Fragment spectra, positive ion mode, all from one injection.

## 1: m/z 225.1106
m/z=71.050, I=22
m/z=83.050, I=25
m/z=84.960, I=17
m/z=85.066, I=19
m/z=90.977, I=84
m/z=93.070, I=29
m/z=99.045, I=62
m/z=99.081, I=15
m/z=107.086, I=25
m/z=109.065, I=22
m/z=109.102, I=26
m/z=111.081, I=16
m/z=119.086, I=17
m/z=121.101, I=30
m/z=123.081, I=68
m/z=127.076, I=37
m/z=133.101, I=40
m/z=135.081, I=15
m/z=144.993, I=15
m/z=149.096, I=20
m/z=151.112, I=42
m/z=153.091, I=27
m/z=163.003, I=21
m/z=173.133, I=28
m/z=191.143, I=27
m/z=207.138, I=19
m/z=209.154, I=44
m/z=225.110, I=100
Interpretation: Best ion formula, uncertain: C10H18NaO4+. This spectrum alone may not be enough to confirm it. (p = 0.53). Elutes at 151 s.
Annotated peaks: m/z 71.050 C4H7O+ loss of C6H11NaO3; m/z 83.050 C5H7O+ loss of C5H11NaO3; m/z 85.066 C5H9O+ loss of C5H9NaO3; m/z 93.070 C7H9+ loss of C3H9NaO4; m/z 99.045 C5H7O2+ loss of C5H11NaO2; m/z 99.081 C6H11O+ loss of C4H7NaO3; m/z 107.086 C8H11+ loss of C2H7NaO4; m/z 109.065 C7H9O+ loss of C3H9NaO3; m/z 109.102 C8H13+ loss of C2H5NaO4; m/z 111.081 C7H11O+ loss of C3H7NaO3; m/z 119.086 C9H11+ loss of CH7NaO4; m/z 121.101 C9H13+ loss of CH5NaO4; m/z 123.081 C8H11O+ loss of C2H7NaO3; m/z 127.076 C7H11O2+ loss of C3H7NaO2; m/z 133.101 C10H13+ loss of H5NaO4; m/z 135.081 C9H11O+ loss of CH7NaO3; m/z 149.096 C10H13O+ loss of H5NaO3; m/z 151.112 C10H15O+ loss of H3NaO3; m/z 153.091 C9H13O2+ loss of CH5NaO2; m/z 225.110 C10H18NaO4+ precursor

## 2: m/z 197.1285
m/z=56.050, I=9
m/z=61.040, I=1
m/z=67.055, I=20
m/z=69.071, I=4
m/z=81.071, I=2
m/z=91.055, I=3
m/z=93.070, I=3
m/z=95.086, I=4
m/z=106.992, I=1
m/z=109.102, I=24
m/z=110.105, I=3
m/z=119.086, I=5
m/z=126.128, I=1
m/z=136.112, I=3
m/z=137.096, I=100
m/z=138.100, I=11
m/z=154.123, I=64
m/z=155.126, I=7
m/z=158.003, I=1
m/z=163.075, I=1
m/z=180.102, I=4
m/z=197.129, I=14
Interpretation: C10H17N2O2+; most likely C10H16N2O2 as [M+H]+. No structure assigned. (p = 0.83). Elutes at 153 s.
Annotated peaks: m/z 56.050 C3H6N+ loss of C7H11NO2; m/z 67.055 C5H7+ loss of C5H10N2O2; m/z 109.102 C8H13+ loss of C2H4N2O2; m/z 119.086 C9H11+ loss of CH6N2O2; m/z 137.096 C9H13O+ loss of CH4N2O; m/z 154.123 C9H16NO+ loss of HNCO; m/z 197.129 C10H17N2O2+ precursor

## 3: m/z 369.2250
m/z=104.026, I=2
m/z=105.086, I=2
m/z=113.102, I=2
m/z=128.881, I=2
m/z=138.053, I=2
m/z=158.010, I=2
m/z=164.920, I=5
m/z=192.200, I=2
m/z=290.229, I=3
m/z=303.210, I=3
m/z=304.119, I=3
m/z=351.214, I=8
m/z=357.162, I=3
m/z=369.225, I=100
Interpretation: Best ion formula, uncertain: C18H34NaO6+. A better scan would help confirm this. Elutes at 162 s.

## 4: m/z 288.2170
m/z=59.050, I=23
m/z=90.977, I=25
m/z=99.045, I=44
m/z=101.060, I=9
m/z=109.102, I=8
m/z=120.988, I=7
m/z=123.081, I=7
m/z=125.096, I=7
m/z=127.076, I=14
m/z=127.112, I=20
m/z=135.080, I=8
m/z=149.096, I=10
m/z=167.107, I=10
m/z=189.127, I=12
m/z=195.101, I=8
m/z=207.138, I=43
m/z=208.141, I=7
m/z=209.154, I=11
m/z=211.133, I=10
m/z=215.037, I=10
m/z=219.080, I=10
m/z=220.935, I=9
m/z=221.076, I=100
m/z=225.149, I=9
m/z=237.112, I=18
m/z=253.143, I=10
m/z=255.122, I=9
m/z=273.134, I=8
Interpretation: C15H30NO4+; most likely C15H26O4 as [M+NH4]+. No structure assigned. (p = 0.80). Elutes at 157 s.
Annotated peaks: m/z 59.050 C3H7O+; m/z 99.045 C5H7O2+ loss of C10H23NO2; m/z 101.060 C5H9O2+ loss of C10H21NO2; m/z 109.102 C8H13+ loss of C7H17NO4; m/z 123.081 C8H11O+ loss of C7H19NO3; m/z 125.096 C8H13O+ loss of C7H17NO3; m/z 127.076 C7H11O2+ loss of C8H19NO2; m/z 127.112 C8H15O+ loss of C7H15NO3; m/z 135.080 C9H11O+ loss of C6H19NO3; m/z 149.096 C10H13O+ loss of C5H17NO3; m/z 189.127 C13H17O+ loss of C2H13NO3; m/z 207.138 C13H19O2+ loss of C2H11NO2; m/z 209.154 C13H21O2+ loss of C2H9NO2; m/z 211.133 C12H19O3+ loss of C3H11NO; m/z 225.149 C13H21O3+ loss of C2H9NO

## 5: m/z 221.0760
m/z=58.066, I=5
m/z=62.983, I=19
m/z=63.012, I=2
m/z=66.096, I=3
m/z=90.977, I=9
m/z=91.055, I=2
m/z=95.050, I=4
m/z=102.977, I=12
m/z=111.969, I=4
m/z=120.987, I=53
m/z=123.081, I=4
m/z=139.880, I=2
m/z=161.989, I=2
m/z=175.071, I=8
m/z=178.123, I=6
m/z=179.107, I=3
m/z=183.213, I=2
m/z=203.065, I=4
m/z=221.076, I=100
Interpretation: Best ion formula, uncertain: C6H10N6NaO2+. This ion alone may not settle the call. Elutes at 159 s.

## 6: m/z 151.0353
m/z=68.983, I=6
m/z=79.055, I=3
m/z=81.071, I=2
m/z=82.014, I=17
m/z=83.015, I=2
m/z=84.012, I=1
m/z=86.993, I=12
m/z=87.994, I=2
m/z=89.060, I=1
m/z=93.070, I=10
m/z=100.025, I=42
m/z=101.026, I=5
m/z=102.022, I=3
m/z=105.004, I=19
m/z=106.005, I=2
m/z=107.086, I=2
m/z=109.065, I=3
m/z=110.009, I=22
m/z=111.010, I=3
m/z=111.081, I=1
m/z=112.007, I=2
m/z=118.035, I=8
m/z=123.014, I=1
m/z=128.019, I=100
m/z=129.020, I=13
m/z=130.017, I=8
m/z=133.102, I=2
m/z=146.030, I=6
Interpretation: Reads as magnesium adduct ion (MgC5H7N2O2+). (p = 0.79). Elutes at 151 s.

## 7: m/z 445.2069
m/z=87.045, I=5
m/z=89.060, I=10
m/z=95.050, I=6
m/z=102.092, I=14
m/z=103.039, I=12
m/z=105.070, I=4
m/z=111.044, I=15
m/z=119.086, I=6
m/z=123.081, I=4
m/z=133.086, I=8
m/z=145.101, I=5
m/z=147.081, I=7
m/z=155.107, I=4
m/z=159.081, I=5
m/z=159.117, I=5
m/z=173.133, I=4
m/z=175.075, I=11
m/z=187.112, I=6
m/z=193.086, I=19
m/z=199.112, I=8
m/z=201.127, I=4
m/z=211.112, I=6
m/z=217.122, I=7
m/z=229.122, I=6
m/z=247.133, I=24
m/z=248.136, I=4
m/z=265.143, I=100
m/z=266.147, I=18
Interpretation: Tentatively dihydrophaseic acid 4-O-glucoside, CC(C=CC1(O)C2(C)COC1(C)CC(OC1OC(CO)C(O)C(O)C1O)C2)=CC(=O)O or a related isomer (C21H32O10, [M+H]+). Likely class: Prenol lipids. (p = 0.68). Elutes at 149 s.
Ranked candidates for C21H32O10 [M+H]+: dihydrophaseic acid 4-O-glucoside, CC(C=CC1(O)C2(C)COC1(C)CC(OC1OC(CO)C(O)C(O)C1O)C2)=CC(=O)O (0.68); CC1C2(OC3OC(CO)C(O)C(O)C3O)CC34CC(=O)OC3(CC(O)C4C)C1(C)CO2 (0.09); other (0.23)
Annotated peaks: m/z 87.045 C4H7O2+; m/z 89.060 C4H9O2+; m/z 95.050 C6H7O+; m/z 103.039 C4H7O3+; m/z 111.044 C6H7O2+; m/z 119.086 C9H11+; m/z 123.081 C8H11O+; m/z 133.086 C6H13O3+; m/z 145.101 C11H13+; m/z 147.081 C10H11O+; m/z 159.081 C11H11O+; m/z 159.117 C12H15+; m/z 175.075 C11H11O2+; m/z 187.112 C13H15O+; m/z 193.086 C11H13O3+; m/z 199.112 C14H15O+; m/z 211.112 C15H15O+; m/z 217.122 C14H17O2+; m/z 247.133 C15H19O3+ loss of C6H14O7; m/z 265.143 C15H21O4+ loss of C6H12O6

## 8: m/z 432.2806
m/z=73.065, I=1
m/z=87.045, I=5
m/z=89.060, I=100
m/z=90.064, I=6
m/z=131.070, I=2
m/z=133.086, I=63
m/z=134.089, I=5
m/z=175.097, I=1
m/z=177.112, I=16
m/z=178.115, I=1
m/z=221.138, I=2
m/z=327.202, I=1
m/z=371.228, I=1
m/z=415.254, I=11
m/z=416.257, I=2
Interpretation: [M+NH4]+ of C18H38O10, probably Nonaethylene glycol, OCCOCCOCCOCCOCCOCCOCCOCCOCCO. (p = 0.88). Elutes at 150 s.
Ranked candidates for C18H38O10 [M+NH4]+: Nonaethylene glycol, OCCOCCOCCOCCOCCOCCOCCOCCOCCO (0.88); other (0.12)
Annotated peaks: m/z 87.045 C4H7O2+; m/z 89.060 C4H9O2+; m/z 133.086 C6H13O3+; m/z 177.112 C8H17O4+

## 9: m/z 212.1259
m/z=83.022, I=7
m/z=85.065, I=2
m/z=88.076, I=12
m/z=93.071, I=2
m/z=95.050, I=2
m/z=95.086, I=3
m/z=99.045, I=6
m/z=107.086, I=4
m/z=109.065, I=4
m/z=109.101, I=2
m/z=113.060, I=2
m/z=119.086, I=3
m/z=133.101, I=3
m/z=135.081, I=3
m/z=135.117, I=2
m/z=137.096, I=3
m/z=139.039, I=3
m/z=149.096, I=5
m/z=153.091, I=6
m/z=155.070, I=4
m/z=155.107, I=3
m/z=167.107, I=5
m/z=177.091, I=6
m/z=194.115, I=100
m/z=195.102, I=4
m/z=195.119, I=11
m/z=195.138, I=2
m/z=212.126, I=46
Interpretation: Ranked ion formulas (unconfirmed): C9H19NNaO3+, score 0.35. Neutral losses: H2O to 194.115. Small ions: 88.076 C4H10NO+. Elutes at 147 s.

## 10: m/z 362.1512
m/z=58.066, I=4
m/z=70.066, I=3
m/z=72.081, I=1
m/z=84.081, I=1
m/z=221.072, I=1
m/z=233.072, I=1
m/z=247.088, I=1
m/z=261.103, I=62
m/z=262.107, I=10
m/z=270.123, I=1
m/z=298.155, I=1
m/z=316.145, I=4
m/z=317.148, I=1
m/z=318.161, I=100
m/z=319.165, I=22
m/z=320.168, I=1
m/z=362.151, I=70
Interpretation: C18H20FN3O4, seen as [M+H]+; assigned to Levofloxacin, CC1COc2c(N3CCN(C)CC3)c(F)cc3c(=O)c(C(=O)O)cn1c23. Elutes at 148 s.

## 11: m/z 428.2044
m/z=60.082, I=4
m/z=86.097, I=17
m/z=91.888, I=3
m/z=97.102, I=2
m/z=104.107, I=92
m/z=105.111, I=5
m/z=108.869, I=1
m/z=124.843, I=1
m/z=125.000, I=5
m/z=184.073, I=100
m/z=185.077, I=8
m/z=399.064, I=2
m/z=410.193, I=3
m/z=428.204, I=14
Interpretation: Probably LPC 9:1;O2, C17H34NO9P, as [M+H]+. (p = 0.77). Elutes at 154 s.
Annotated peaks: m/z 86.097 C5H12N+; m/z 104.107 C5H14NO+; m/z 125.000 C2H6O4P+; m/z 184.073 C5H15NO4P+; m/z 428.204 C17H35NO9P+ precursor

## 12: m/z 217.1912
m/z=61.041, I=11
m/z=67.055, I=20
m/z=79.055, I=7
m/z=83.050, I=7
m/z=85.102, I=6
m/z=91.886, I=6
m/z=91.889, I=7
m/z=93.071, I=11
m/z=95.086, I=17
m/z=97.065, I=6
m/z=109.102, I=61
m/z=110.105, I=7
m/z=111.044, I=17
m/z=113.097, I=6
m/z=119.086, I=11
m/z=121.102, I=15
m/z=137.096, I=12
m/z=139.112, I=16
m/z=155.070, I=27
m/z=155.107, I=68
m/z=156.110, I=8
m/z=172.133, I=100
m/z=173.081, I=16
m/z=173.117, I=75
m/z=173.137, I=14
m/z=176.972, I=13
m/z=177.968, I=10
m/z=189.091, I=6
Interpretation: Best ion formula, uncertain: C11H25N2O2+. This ion alone may not settle the call. (p = 0.70). Elutes at 160 s.
Annotated peaks: m/z 67.055 C5H7+ loss of C6H18N2O2; m/z 79.055 C6H7+ loss of C5H18N2O2; m/z 83.050 C5H7O+ loss of C6H18N2O; m/z 85.102 C6H13+ loss of C5H12N2O2; m/z 93.071 C7H9+ loss of C4H16N2O2; m/z 95.086 C7H11+ loss of C4H14N2O2; m/z 97.065 C6H9O+ loss of C5H16N2O; m/z 109.102 C8H13+ loss of C3H12N2O2; m/z 111.044 C6H7O2+ loss of C5H18N2; m/z 113.097 C7H13O+ loss of C4H12N2O; m/z 119.086 C9H11+ loss of C2H14N2O2; m/z 121.102 C9H13+ loss of C2H12N2O2; m/z 139.112 C9H15O+ loss of C2H10N2O; m/z 172.133 C9H18NO2+ loss of C2H7N

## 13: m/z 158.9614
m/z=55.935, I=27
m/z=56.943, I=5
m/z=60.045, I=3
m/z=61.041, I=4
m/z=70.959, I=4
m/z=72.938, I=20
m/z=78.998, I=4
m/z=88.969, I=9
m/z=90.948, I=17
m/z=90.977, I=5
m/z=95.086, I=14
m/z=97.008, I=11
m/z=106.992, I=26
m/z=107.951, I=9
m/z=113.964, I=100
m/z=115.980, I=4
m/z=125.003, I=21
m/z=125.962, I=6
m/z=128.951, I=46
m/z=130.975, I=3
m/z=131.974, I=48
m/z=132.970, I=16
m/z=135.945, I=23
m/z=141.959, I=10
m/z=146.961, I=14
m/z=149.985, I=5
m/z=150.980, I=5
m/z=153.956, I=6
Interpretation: Likely inorganic or metal-containing ion. (p = 0.80). Elutes at 161 s.

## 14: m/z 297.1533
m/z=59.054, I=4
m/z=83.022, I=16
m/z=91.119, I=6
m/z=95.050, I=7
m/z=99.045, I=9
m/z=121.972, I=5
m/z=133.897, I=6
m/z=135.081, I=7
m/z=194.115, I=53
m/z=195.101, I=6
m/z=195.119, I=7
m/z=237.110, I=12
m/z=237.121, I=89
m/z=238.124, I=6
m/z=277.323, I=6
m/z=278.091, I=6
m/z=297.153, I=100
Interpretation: Small ions: 135.081 C9H11O+, 99.045 C5H7O2+, 95.050 C6H7O+. Elutes at 153 s.

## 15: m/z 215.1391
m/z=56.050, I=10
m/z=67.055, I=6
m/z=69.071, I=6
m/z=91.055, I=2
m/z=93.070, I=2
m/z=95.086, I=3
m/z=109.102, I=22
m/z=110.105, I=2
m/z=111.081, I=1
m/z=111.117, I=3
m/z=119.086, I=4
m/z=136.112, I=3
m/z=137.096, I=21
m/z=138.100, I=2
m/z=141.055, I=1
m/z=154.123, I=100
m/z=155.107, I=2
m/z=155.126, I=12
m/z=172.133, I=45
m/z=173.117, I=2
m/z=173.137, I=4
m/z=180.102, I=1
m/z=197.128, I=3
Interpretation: [M+H]+ of C10H18N2O3, probably Dethiobiotin, CC1NC(=O)NC1CCCCCC(=O)O. (p = 0.78). Elutes at 152 s.
Ranked candidates for C10H18N2O3 [M+H]+: Dethiobiotin, CC1NC(=O)NC1CCCCCC(=O)O (0.78); other (0.22)
Annotated peaks: m/z 56.050 C3H6N+ loss of C7H13NO3; m/z 67.055 C5H7+ loss of C5H12N2O3; m/z 69.071 C5H9+ loss of C5H10N2O3; m/z 109.102 C8H13+ loss of C2H6N2O3; m/z 119.086 C9H11+ loss of CH8N2O3; m/z 137.096 C9H13O+ loss of CH6N2O2; m/z 154.123 C9H16NO+ loss of CH3NO2; m/z 172.133 C9H18NO2+ loss of HNCO

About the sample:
Organism listed for the study: Homo sapiens
Acquired on: Q Exactive
Study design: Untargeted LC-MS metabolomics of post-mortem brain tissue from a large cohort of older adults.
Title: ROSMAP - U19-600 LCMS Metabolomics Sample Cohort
